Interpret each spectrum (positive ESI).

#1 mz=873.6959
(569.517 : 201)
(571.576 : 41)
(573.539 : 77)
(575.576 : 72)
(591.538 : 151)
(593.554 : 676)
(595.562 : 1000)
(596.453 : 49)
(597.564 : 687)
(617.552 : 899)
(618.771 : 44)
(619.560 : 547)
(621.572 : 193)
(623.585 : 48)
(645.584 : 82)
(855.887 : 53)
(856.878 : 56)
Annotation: The ion is C55H94NaO6+. This scan alone may not settle the call. Estimated probability 0.91. Retention 26.6 min.
Peaks: 645.584 C42H77O4+; 617.552 C40H73O4+; 597.564 C41H73O2+; 593.554 C38H73O4+; 591.538 C38H71O4+; 569.517 C35H69O5+

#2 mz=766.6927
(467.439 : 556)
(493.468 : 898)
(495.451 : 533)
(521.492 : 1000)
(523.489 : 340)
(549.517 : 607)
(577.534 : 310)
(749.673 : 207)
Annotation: Tentative composition C47H92NO6+. Retention 26.6 min.

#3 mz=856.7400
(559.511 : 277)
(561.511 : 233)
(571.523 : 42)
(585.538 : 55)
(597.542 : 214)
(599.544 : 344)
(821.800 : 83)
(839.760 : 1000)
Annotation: Tentative composition C54H98NO6+. Retention 26.7 min.

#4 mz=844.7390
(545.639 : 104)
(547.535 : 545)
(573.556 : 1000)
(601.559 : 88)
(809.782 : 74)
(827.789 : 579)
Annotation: Tentative composition C53H98NO6+. This scan alone may not settle the call. Retention 26.7 min.

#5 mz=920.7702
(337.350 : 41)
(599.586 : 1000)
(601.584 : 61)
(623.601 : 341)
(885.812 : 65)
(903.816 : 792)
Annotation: Tentative composition C59H102NO6+. This scan alone may not settle the call. Estimated probability 0.75. Retention 26.7 min.

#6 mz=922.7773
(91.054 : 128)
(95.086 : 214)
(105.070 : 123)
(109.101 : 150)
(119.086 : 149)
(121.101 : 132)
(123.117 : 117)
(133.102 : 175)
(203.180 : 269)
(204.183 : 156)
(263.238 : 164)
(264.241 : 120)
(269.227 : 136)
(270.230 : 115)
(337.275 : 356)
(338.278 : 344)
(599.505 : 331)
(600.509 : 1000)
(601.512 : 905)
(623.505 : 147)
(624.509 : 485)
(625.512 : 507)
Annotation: Tentative composition C59H102NO6+. The selected precursor is its M+2 isotope peak. Retention 26.7 min.

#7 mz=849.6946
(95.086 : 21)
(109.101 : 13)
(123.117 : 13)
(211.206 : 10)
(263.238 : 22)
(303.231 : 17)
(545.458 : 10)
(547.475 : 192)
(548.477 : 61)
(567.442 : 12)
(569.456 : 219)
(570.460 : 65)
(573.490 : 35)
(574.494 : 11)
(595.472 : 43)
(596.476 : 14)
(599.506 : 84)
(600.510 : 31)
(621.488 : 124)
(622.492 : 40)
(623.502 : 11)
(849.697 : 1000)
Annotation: Tentative composition C53H94NaO6+. Retention 26.8 min.
Peaks: 849.697 C53H94NaO6+ (precursor); 621.488 C39H66NaO4+; 599.506 C39H67O4+; 573.490 C37H65O4+; 567.442 C37H59O4+; 547.475 C35H63O4+; 545.458 C35H61O4+; 303.231 C18H32NaO2+; 263.238 C18H31O+; 211.206 C14H27O+; 123.117 C9H15+; 109.101 C8H13+; 95.086 C7H11+

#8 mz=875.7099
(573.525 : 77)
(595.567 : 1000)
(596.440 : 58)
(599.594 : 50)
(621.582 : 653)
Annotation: Tentative composition C55H96NaO6+. Retention 26.8 min.
Peaks: 595.567 C38H75O4+

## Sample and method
Source: Homo sapiens
MS platform: LTQ Velos ETD
Clinical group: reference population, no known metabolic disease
Method: LC-MS/MS lipidomics positive mode
Material: blood plasma
Title: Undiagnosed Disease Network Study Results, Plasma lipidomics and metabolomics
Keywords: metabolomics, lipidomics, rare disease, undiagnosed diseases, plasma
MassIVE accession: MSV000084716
